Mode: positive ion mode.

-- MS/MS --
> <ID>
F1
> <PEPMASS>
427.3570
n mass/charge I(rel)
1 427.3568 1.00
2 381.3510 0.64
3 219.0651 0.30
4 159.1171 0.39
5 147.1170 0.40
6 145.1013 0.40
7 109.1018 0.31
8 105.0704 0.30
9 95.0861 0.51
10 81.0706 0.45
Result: Ion formula C29H47O2+; adduct and structure open. (p = 0.97). RT = 761 s.
Assigned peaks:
427.3568 = precursor
159.1171 = C12H15+
147.1170 = C11H15+
145.1013 = C11H13+
109.1018 = C8H13+
105.0704 = C8H9+
95.0861 = C7H11+
81.0706 = C6H9+

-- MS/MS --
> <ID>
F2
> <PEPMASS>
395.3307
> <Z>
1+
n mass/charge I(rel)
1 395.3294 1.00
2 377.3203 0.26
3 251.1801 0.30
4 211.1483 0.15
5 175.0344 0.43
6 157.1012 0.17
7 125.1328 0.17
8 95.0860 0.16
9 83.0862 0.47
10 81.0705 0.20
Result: Losses from the precursor: H2O to 377.3203. Low-mass fragments fit 157.1012 C12H13+, 125.1328 C9H17+, 95.0860 C7H11+, 83.0862 C6H11+, 81.0705 C6H9+. RT = 762 s

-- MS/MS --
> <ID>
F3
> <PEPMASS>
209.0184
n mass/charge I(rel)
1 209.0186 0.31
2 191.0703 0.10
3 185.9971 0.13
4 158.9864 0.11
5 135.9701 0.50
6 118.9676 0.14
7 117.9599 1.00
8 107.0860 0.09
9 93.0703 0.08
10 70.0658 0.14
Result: Unassigned. RT = 763 s

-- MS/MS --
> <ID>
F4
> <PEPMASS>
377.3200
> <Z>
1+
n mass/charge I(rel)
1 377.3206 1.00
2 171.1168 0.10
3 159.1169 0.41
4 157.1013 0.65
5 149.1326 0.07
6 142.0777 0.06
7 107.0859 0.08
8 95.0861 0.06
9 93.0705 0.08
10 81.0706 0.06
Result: Best ion formula, uncertain: C28H41+. (p = 0.75). RT = 763 s.
Assigned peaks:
377.3206 = precursor
171.1168 = C13H15+
159.1169 = C12H15+
157.1013 = C12H13+
149.1326 = C11H17+
107.0859 = C8H11+
95.0861 = C7H11+
93.0705 = C7H9+
81.0706 = C6H9+

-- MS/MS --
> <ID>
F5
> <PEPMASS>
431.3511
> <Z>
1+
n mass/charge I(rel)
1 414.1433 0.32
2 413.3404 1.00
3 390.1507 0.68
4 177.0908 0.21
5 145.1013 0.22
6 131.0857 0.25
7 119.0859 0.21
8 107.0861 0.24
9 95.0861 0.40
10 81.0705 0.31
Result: Best ion formula, uncertain: C28H47O3+. (p = 0.89). RT = 765 s.
Assigned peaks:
177.0908 = C11H13O2+
145.1013 = C11H13+
131.0857 = C10H11+
119.0859 = C9H11+
107.0861 = C8H11+
95.0861 = C7H11+
81.0705 = C6H9+

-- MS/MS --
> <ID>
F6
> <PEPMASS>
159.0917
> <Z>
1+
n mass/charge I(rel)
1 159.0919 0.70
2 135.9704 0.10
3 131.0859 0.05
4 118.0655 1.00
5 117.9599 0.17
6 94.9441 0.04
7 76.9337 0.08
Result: Best ion formula, uncertain: C10H11N2+. (p = 0.59). RT = 767 s.
Assigned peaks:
159.0919 = precursor
118.0655 = C8H8N+ (C2H3N lost)

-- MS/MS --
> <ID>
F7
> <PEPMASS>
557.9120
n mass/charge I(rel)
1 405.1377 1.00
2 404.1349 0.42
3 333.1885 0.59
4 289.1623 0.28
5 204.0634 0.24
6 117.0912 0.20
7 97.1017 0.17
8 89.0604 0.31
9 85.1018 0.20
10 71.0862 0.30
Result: Low-mass fragments fit 117.0912 C6H13O2+, 97.1017 C7H13+, 89.0604 C4H9O2+, 85.1018 C6H13+, 71.0862 C5H11+. Often a marker: 89.0604 (polyethylene glycol unit); isomers are possible. RT = 771 s

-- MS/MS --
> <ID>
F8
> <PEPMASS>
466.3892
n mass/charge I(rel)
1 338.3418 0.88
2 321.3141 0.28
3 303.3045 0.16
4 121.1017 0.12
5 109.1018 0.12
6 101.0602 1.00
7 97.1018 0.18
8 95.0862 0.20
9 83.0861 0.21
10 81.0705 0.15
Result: Best ion formula, uncertain: C28H52NO4+. (p = 0.79). RT = 772 s.
Assigned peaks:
338.3418 = C22H44NO+
303.3045 = C22H39+
121.1017 = C9H13+
109.1018 = C8H13+
101.0602 = C5H9O2+
97.1018 = C7H13+
95.0862 = C7H11+
83.0861 = C6H11+
81.0705 = C6H9+

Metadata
MS platform: Q Exactive
Sample: run type: blank
Data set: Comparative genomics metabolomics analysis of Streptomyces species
